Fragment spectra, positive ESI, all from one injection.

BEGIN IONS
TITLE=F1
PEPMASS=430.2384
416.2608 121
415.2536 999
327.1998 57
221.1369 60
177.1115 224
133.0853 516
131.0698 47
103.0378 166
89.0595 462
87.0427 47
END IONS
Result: Low-mass fragments fit 103.0378 C4H7O3+, 89.0595 C4H9O2+. Possible markers: 89.0595 (polyethylene glycol unit). Formula: undetermined. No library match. Observed at 2.8 min.

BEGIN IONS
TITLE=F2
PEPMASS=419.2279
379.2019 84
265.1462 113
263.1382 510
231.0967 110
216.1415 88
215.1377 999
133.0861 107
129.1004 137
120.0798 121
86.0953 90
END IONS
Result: Low-mass fragments fit 133.0861 C6H13O3+, 120.0798 C8H10N+, 86.0953 C5H12N+. Formula: undetermined. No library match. Observed at 3.1 min.

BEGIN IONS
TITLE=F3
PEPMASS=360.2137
360.2138 353 precursor
247.1293 276 C10H19N2O5+
245.1838 165 C12H25N2O3+
229.1198 492 C13H15N3O+•
228.1337 246 C10H18N3O3+
201.1232 332 C9H17N2O3+
200.1393 204 C9H18N3O2+
183.1118 117 C9H15N2O2+
132.1008 325 C6H14NO2+
86.0964 999 C5H12N+
END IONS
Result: Best ion formula, uncertain: C16H30N3O6+. Observed at 3.0 min.
Chance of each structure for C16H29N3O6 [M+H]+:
Leu-Asp-Leu, CC(C)CC(N)C(=O)NC(CC(=O)O)C(=O)NC(CC(C)C)C(=O)O (5%)
Leu-Asp-Ile, CCC(C)C(NC(=O)C(CC(=O)O)NC(=O)C(N)CC(C)C)C(=O)O (4%)
Ile-Asp-Leu, CCC(C)C(N)C(=O)NC(CC(=O)O)C(=O)NC(CC(C)C)C(=O)O (3%)
something else (88%)

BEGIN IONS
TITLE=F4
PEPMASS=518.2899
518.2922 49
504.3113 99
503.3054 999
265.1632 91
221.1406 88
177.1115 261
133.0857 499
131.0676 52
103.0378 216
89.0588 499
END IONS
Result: Low-mass fragments fit 133.0857 C6H13O3+, 103.0378 C4H7O3+, 89.0588 C4H9O2+. Possible markers: 133.0857 (polyethylene glycol unit), 89.0588 (polyethylene glycol unit). Formula: undetermined. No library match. Observed at 3.0 min.

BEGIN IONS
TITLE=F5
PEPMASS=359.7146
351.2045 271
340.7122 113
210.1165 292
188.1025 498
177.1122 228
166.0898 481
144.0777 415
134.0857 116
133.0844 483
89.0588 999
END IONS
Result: Low-mass fragments fit 89.0588 C4H9O2+. Possible markers: 89.0588 (polyethylene glycol unit). Formula: undetermined. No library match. Observed at 3.3 min.

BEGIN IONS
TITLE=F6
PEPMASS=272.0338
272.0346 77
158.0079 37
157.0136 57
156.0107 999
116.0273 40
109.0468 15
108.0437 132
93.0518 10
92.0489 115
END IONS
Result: Candidate ion formulas, none certain: C9H10N3O5S+ (score 0.85, explains 91%). Top candidate: [M+H]+ of C9H9N3O5S. Assuming C9H10N3O5S+: main product ions: 156.0107 C6H6NO2S+, 116.0273 C3H6N3S+, 108.0437 C6H6NO+, 92.0489 C6H6N+. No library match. Observed at 2.8 min.

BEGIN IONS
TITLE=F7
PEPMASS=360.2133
247.1295 373 C10H19N2O5+
245.1294 185
229.1216 500 C15H17O2+
228.1323 676 C10H18N3O3+
201.1241 419
200.1391 500 C9H18N3O2+
155.1183 177 C8H15N2O+
141.1004 160
120.0797 165 C8H10N+
86.0977 999
END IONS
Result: C16H30N3O6+; most likely C16H29N3O6 as [M+H]+. No structure assigned. A better scan would help confirm this. Observed at 2.9 min.
Chance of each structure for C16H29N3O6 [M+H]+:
Leu-Asp-Leu, CC(C)CC(N)C(=O)NC(CC(=O)O)C(=O)NC(CC(C)C)C(=O)O (17%)
Ile-Asp-Leu, CCC(C)C(N)C(=O)NC(CC(=O)O)C(=O)NC(CC(C)C)C(=O)O (6%)
Ile-Asp-Ile, CCC(C)C(N)C(=O)NC(CC(=O)O)C(=O)NC(C(=O)O)C(C)CC (5%)
Leu-Asp-Ile, CCC(C)C(NC(=O)C(CC(=O)O)NC(=O)C(N)CC(C)C)C(=O)O (5%)
Asp-Ile-Leu, CCC(C)C(NC(=O)C(N)CC(=O)O)C(=O)NC(CC(C)C)C(=O)O (5%)
something else (62%)

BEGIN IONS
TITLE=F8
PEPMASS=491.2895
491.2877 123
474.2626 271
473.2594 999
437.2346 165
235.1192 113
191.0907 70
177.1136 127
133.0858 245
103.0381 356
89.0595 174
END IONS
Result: Best ion formula, uncertain: C28H44O5P+. The call may need more than this one scan. Observed at 2.9 min.

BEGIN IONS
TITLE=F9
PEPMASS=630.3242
630.3230 999 precursor
627.3216 97
516.2711 58
417.2001 150 C22H29N2O6+
416.1930 491
388.1979 193 C19H26N5O4+
269.1253 129
241.1302 60
215.1371 307
172.1081 147 C7H14N3O2+
END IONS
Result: Best ion formula, uncertain: C30H44N7O8+. Observed at 3.2 min.

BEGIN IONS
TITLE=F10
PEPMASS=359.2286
359.2253 204 precursor
341.2157 152 C16H29N4O4+
245.1853 172 C12H25N2O3+
228.1349 201
201.1223 172 C9H17N2O3+
200.1383 332 C9H18N3O2+
189.1254 237 C11H15N3+•
143.1174 139 C7H15N2O+
120.0825 123
86.0957 999 C5H12N+
END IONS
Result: Best ion formula, uncertain: C16H31N4O5+. Observed at 3.1 min.

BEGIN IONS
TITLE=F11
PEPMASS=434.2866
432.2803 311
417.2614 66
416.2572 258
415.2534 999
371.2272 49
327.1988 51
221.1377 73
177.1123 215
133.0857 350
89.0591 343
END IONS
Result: Low-mass fragments fit 133.0857 C6H13O3+, 89.0591 C4H9O2+. Possible markers: 133.0857 (polyethylene glycol unit), 89.0591 (polyethylene glycol unit). Formula: undetermined. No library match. Observed at 2.8 min.

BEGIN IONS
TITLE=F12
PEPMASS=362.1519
362.1497 999 precursor
319.1657 151
318.1602 752 C17H21FN3O2+
262.1089 111
261.1044 607
259.0837 87 C14H13NO4+•
245.1292 54
227.1094 54
221.0746 83 C16H10F+
219.0610 54 C16H8F+
END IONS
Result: [M+H]+ of C18H20FN3O4, probably Levofloxacin, CC1COc2c(N3CCN(C)CC3)c(F)cc3c(=O)c(C(=O)O)cn1c23. Likely class: Quinolines and derivatives. Observed at 2.8 min.
Chance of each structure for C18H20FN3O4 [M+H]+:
Levofloxacin, CC1COc2c(N3CCN(C)CC3)c(F)cc3c(=O)c(C(=O)O)cn1c23 (85%)
something else (15%)

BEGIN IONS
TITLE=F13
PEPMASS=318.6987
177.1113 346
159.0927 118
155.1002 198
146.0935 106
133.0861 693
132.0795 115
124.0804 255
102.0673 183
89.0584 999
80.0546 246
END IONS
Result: Low-mass fragments fit 89.0584 C4H9O2+. Possible markers: 89.0584 (polyethylene glycol unit). Formula: undetermined. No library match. Observed at 3.2 min.

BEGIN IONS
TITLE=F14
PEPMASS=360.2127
360.2139 354 precursor
247.1240 138
244.1336 176
243.1322 999 C11H19N2O4+
229.1179 541 C10H17N2O4+
215.1413 372
201.1203 380
183.1134 196
102.0575 176
86.0955 400 C5H12N+
END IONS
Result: C16H30N3O6+; most likely C16H29N3O6 as [M+H]+. No structure assigned. Observed at 2.8 min.

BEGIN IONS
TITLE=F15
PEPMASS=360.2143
360.2158 263 precursor
247.1270 296 C10H19N2O5+
245.1295 294
229.1167 441 C10H17N2O4+
228.1337 674 C10H18N3O3+
201.1209 341
200.1444 274
141.1000 191
132.1008 151 C6H14NO2+
86.0966 999 C5H12N+
END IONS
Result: C16H30N3O6+; most likely C16H29N3O6 as [M+H]+. No structure assigned. A better scan would help confirm this. Observed at 3.0 min.
Chance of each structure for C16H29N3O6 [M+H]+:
Leu-Asp-Leu, CC(C)CC(N)C(=O)NC(CC(=O)O)C(=O)NC(CC(C)C)C(=O)O (17%)
Ile-Asp-Leu, CCC(C)C(N)C(=O)NC(CC(=O)O)C(=O)NC(CC(C)C)C(=O)O (6%)
Ile-Asp-Ile, CCC(C)C(N)C(=O)NC(CC(=O)O)C(=O)NC(C(=O)O)C(C)CC (5%)
Leu-Asp-Ile, CCC(C)C(NC(=O)C(CC(=O)O)NC(=O)C(N)CC(C)C)C(=O)O (5%)
Asp-Ile-Leu, CCC(C)C(NC(=O)C(N)CC(=O)O)C(=O)NC(CC(C)C)C(=O)O (5%)
something else (62%)

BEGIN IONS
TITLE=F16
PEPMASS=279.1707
279.1704 417 precursor
249.0409 91
185.0840 70
166.0846 221
139.0336 97
138.0286 84
132.1006 76 C6H14NO2+
121.0799 117
120.0795 999 C8H10N+
86.0963 328 C5H12N+
END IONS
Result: C15H23N2O3+; most likely C15H22N2O3 as [M+H]+. No structure assigned. A better scan would help confirm this. Observed at 3.0 min.

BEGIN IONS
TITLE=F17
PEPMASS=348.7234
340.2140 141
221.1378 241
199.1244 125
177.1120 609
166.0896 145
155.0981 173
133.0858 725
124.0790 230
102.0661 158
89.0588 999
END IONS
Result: Low-mass fragments fit 133.0858 C6H13O3+, 89.0588 C4H9O2+. Possible markers: 133.0858 (polyethylene glycol unit), 89.0588 (polyethylene glycol unit). Formula: undetermined. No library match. Observed at 3.3 min.

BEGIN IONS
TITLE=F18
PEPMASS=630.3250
630.3246 999 precursor
417.1945 201
416.1912 476 C20H26N5O5+
388.1974 296
371.1666 81
331.1744 91
269.1204 177 C6H17N6O6+
215.1382 471 C10H19N2O3+
172.1052 217
155.0790 99 C5H9N5O+•
END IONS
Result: Best ion formula, uncertain: C30H44N7O8+. Observed at 3.3 min.

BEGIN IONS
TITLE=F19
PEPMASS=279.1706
279.1692 322 precursor
233.1644 53 C14H21N2O+
187.0056 30
184.0746 39
183.0671 33
166.0847 63 C9H12NO2+
121.0833 62
120.0796 999 C8H10N+
87.0992 43
86.0956 400 C5H12N+
END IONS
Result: [M+H]+ of C15H22N2O3; a weak lead is H-Phe-Leu-OH, CC(C)CC(NC(=O)C(N)Cc1ccccc1)C(=O)O or something close to it. Likely class: Carboxylic acids and derivatives. Observed at 3.0 min.

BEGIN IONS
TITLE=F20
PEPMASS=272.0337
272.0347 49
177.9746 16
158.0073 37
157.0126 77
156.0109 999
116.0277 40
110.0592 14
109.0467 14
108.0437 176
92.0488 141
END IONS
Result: Candidate ion formulas, none certain: C9H10N3O5S+ (score 0.84, explains 88%). Top candidate: [M+H]+ of C9H9N3O5S. Assuming C9H10N3O5S+: main product ions: 156.0109 C6H6NO2S+, 116.0277 C3H6N3S+, 108.0437 C6H6NO+, 92.0488 C6H6N+. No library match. Observed at 2.8 min.

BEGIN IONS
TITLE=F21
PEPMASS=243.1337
243.1326 999 precursor
225.1243 92
198.1334 169
198.1055 64
197.1292 949
141.0654 63 C6H9N2O2+
133.1022 62
132.1009 967 C6H14NO2+
86.0957 633 C5H12N+
84.0444 659 C4H6NO+
END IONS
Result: C11H19N2O4+; most likely C11H18N2O4 as [M+H]+. No structure assigned. Likely class: Carboxylic acids and derivatives. A better scan would help confirm this. Observed at 2.7 min.
Chance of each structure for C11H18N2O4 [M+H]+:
CC(C)CC1NC(=O)C(CCC(=O)O)NC1=O (34%)
Pyroglutamylleucine, CC(C)CC(NC(=O)C1CCC(=O)N1)C(=O)O (6%)
3-(5-butan-2-yl-3,6-dioxopiperazin-2-yl)propanoic acid, CCC(C)C1NC(=O)C(CCC(=O)O)NC1=O (5%)
something else (55%)

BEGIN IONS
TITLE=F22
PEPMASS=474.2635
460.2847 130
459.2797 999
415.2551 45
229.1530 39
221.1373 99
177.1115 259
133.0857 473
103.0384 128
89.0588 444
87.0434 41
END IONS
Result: Low-mass fragments fit 133.0857 C6H13O3+, 103.0384 C4H7O3+, 89.0588 C4H9O2+. Possible markers: 133.0857 (polyethylene glycol unit), 89.0588 (polyethylene glycol unit). Formula: undetermined. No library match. Observed at 2.9 min.

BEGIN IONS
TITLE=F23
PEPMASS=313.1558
311.1241 134
307.0938 66
269.1727 50
261.0685 55
166.0684 45
157.1315 115
142.9379 50
124.0789 65
120.0798 999 C8H10N+
86.0950 107
END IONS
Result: C18H21N2O3+; most likely C18H20N2O3 as [M+H]+. No structure assigned. Likely class: Carboxylic acids and derivatives. Observed at 3.1 min.
Chance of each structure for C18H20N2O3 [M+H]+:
Phe-Phe, NC(Cc1ccccc1)C(=O)NC(Cc1ccccc1)C(=O)O (35%)
something else (65%)

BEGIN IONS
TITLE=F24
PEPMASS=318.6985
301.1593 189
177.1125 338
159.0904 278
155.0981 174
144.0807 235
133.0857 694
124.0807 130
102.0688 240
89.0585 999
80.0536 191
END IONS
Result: Low-mass fragments fit 89.0585 C4H9O2+. Possible markers: 89.0585 (polyethylene glycol unit). Formula: undetermined. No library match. Observed at 3.2 min.

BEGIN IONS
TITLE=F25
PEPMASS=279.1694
279.1679 355 precursor
233.1641 92 C14H21N2O+
184.0735 54
167.0876 50
166.0854 73 C9H12NO2+
147.0375 59
143.1187 55
121.0827 112
120.0798 999 C8H10N+
86.0958 458 C5H12N+
END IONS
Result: C15H23N2O3+; most likely C15H22N2O3 as [M+H]+. No structure assigned. A better scan would help confirm this. Observed at 3.0 min.

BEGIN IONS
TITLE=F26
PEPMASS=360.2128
342.1972 444
341.1810 434
243.1344 991 C11H19N2O4+
242.1505 315
225.1237 323 C11H17N2O3+
215.1368 717
201.1230 303 C9H17N2O3+
197.1293 762
118.0846 999
86.0958 858 C5H12N+
END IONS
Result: Best ion formula, uncertain: C16H30N3O6+. Observed at 2.7 min.
Chance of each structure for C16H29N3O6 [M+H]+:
Ile-Glu-Val, CCC(C)C(N)C(=O)NC(CCC(=O)O)C(=O)NC(C(=O)O)C(C)C (14%)
Leu-Glu-Val, CC(C)CC(N)C(=O)NC(CCC(=O)O)C(=O)NC(C(=O)O)C(C)C (9%)
CC(=O)NC(CO)C(=O)NC(CC(C)C)C(=O)NC(C(=O)O)C(C)C (7%)
Glu-Leu-Val, CC(C)CC(NC(=O)C(N)CCC(=O)O)C(=O)NC(C(=O)O)C(C)C (6%)
something else (64%)

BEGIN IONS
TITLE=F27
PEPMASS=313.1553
313.1556 192 precursor
277.0946 61
235.1209 93 C16H15N2+
233.0689 84 C15H9N2O+
196.0864 65
185.1277 64
166.0855 122 C9H12NO2+
121.0832 239
120.0802 999 C8H10N+
86.0965 182 C5H12N+
END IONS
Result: [M+H]+ of C18H20N2O3; a weak lead is Phe-Phe, NC(Cc1ccccc1)C(=O)NC(Cc1ccccc1)C(=O)O or something close to it. Likely class: Carboxylic acids and derivatives. Observed at 3.1 min.
Chance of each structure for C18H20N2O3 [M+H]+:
Phe-Phe, NC(Cc1ccccc1)C(=O)NC(Cc1ccccc1)C(=O)O (58%)
something else (42%)

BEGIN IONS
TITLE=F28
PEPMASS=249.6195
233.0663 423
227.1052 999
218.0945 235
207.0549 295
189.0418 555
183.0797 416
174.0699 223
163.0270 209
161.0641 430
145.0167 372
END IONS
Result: Formula: undetermined. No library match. Observed at 2.9 min.

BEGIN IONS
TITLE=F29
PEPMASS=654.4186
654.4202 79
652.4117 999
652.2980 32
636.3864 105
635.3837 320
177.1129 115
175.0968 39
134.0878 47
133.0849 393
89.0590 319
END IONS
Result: Tentatively HO-PEG14-OH, OCCOCCOCCOCCOCCOCCOCCOCCOCCOCCOCCOCCOCCOCCO (C28H58O15, [M+NH4]+). What was isolated is the M+2 isotope of that ion. Observed at 3.2 min.

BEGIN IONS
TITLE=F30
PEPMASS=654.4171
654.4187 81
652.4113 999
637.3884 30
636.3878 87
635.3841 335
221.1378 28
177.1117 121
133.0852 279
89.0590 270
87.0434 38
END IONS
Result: Tentatively HO-PEG14-OH, OCCOCCOCCOCCOCCOCCOCCOCCOCCOCCOCCOCCOCCOCCO (C28H58O15, [M+NH4]+). What was isolated is the M+2 isotope of that ion. Observed at 3.2 min.

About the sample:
Sample origin: Homo sapiens
Acquired on: maXis impact HD
Study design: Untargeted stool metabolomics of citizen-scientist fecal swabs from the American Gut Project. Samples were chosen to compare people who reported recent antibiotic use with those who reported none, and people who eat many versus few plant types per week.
Material: stool (fecal swab)
Method: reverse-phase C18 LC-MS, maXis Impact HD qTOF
Extract: 90% ethanol-water
Title: American Gut Phase 1 - Metabolomics
